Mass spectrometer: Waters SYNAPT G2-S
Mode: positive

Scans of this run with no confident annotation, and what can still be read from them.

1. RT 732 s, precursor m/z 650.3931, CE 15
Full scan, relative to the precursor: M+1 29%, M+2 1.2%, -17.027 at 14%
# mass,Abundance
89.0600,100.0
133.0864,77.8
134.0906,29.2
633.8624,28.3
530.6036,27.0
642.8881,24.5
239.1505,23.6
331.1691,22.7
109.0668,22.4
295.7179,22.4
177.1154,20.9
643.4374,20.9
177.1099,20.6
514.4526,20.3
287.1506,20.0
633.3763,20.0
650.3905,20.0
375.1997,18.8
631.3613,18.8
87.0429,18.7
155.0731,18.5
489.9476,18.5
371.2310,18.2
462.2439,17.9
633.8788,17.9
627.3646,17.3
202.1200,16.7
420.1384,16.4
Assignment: Reads as multiply charged ion. This ion alone may not settle the call. Estimated probability 0.90.

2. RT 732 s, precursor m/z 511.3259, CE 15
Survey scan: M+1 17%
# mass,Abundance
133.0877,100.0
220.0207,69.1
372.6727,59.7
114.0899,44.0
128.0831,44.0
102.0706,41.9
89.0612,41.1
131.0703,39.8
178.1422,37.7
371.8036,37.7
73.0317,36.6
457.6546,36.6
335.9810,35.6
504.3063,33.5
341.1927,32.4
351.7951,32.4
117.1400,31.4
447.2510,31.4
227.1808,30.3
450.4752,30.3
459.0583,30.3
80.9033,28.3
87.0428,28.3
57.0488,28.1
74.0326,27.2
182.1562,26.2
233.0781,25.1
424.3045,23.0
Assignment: Low-mass fragments fit 117.1400 C6H17N2+, 89.0612 C4H9O2+, 87.0428 C4H7O2+. No confident formula. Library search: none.

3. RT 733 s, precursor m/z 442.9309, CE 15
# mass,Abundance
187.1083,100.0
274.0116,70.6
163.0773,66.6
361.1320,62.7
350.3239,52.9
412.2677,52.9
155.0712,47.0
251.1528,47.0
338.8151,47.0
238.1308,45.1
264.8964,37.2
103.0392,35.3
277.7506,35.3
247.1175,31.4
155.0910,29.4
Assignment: Reads as multiply charged ion. This ion alone may not settle the call. Estimated probability 0.90. The spectrum may be mixed.

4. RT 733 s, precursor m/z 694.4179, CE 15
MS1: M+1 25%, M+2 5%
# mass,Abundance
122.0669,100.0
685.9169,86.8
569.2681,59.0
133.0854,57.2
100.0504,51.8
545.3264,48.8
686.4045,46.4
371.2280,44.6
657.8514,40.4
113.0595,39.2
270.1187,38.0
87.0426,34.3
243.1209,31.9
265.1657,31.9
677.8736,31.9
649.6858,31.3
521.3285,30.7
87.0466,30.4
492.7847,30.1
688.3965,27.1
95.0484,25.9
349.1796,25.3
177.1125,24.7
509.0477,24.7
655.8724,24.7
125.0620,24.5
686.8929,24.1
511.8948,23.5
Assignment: Reads as multiply charged ion. This ion alone may not settle the call. Estimated probability 0.90.

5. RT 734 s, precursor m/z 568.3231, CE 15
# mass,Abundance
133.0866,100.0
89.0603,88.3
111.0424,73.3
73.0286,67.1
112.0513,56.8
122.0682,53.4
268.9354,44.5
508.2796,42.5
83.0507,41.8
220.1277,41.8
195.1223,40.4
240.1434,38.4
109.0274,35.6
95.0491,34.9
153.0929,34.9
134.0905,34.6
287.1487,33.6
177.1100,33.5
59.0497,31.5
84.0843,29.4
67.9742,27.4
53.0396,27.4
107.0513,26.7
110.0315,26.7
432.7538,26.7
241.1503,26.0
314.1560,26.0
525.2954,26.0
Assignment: Reads as multiply charged ion. This ion alone may not settle the call. Estimated probability 0.90. The spectrum may be mixed.

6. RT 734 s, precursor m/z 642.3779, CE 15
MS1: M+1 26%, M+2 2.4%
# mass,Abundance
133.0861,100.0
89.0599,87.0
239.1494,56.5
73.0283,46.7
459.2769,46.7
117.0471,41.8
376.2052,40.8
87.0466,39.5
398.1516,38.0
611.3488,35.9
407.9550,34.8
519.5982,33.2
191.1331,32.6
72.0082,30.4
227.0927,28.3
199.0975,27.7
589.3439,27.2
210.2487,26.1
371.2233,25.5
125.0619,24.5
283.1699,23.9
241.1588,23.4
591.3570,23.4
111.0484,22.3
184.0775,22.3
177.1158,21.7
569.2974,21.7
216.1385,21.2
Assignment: Reads as multiply charged ion. This ion alone may not settle the call. Estimated probability 0.90.

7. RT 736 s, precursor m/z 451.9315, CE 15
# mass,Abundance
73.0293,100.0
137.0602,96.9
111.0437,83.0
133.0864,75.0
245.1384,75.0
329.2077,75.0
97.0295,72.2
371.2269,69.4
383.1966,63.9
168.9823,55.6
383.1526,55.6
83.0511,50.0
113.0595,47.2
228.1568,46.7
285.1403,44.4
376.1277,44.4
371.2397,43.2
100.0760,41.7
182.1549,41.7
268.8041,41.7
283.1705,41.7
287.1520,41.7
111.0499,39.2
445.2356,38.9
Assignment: Reads as multiply charged ion. This ion alone may not settle the call. Estimated probability 0.90. The spectrum may be mixed.

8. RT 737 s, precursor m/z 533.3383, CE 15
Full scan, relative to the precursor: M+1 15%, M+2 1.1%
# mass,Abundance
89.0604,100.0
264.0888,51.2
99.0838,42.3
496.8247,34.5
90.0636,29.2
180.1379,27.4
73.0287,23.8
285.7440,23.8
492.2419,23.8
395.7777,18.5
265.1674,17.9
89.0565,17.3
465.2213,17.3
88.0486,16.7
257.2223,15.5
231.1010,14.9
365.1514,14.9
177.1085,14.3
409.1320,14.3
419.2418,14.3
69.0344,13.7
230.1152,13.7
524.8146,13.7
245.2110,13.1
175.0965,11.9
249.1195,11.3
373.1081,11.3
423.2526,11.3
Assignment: Low-mass fragments fit 89.0604 C4H9O2+, 73.0287 C3H5O2+. No confident formula. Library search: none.

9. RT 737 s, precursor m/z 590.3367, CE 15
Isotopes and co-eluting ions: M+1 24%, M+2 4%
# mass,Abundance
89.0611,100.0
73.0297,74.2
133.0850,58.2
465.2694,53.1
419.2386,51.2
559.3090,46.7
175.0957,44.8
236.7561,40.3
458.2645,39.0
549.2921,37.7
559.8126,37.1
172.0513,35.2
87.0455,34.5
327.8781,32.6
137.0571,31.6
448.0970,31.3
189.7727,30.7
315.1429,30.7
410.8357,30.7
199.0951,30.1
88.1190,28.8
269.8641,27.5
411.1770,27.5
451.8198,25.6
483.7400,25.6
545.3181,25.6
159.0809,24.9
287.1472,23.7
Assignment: Reads as multiply charged ion. This ion alone may not settle the call. Estimated probability 0.90.

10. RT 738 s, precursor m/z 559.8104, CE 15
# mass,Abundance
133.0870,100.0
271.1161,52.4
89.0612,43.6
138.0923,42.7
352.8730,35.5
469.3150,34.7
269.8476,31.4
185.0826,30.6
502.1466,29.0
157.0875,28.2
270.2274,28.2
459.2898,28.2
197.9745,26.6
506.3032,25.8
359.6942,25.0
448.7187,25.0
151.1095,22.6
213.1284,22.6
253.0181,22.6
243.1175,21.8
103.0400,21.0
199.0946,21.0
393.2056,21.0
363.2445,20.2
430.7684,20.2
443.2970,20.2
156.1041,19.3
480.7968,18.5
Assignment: Low-mass fragments fit 89.0612 C4H9O2+. No confident formula. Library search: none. The spectrum may be mixed.

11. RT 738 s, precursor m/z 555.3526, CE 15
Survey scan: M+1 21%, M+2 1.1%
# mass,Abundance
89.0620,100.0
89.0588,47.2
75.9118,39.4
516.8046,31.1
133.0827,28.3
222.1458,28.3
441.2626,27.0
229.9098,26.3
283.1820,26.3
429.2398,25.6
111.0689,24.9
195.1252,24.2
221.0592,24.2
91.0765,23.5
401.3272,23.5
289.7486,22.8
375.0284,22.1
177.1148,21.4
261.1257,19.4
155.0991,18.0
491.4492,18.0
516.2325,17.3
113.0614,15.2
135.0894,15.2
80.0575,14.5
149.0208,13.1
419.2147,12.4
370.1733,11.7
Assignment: Low-mass fragments fit 91.0765 C4H11O2+, 89.0588 C4H9O2+. No confident formula. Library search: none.

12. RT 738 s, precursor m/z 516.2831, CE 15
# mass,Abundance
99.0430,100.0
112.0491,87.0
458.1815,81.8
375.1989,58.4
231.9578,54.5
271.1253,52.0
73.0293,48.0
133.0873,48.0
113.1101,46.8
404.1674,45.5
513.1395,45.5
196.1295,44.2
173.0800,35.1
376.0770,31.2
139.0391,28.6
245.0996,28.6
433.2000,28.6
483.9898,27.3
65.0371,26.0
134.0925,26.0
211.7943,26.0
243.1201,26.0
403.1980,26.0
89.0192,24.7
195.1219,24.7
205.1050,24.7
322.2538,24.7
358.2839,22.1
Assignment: Reads as multiply charged ion. This ion alone may not settle the call. Estimated probability 0.90. The spectrum may be mixed.

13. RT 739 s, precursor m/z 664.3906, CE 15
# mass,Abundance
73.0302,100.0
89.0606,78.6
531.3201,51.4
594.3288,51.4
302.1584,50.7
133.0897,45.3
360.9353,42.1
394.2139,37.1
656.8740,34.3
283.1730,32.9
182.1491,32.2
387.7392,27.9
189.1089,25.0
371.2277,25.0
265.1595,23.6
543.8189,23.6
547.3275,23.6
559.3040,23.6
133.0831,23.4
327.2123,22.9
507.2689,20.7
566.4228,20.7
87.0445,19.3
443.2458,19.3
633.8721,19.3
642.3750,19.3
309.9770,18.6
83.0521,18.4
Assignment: Reads as multiply charged ion. This ion alone may not settle the call. Estimated probability 0.90. The spectrum may be mixed.

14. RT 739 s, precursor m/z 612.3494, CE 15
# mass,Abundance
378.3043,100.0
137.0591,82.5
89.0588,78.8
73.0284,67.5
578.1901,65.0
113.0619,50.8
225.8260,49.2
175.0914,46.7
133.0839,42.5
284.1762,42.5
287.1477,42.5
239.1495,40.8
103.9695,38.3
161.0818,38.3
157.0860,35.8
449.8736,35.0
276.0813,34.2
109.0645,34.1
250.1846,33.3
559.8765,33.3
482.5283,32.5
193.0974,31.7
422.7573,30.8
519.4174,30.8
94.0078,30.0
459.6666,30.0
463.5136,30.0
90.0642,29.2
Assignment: Reads as multiply charged ion. This ion alone may not settle the call. Estimated probability 0.90. The spectrum may be mixed.

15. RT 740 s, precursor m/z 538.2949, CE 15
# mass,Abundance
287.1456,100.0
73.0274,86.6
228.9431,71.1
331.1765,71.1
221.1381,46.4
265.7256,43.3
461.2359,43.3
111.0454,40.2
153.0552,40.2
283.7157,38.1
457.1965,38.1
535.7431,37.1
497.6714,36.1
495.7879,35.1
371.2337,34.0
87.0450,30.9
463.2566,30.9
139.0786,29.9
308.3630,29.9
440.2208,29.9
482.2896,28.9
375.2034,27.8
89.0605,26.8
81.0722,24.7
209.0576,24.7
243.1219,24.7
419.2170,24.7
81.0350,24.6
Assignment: Reads as multiply charged ion. This ion alone may not settle the call. Estimated probability 0.90. The spectrum may be mixed.
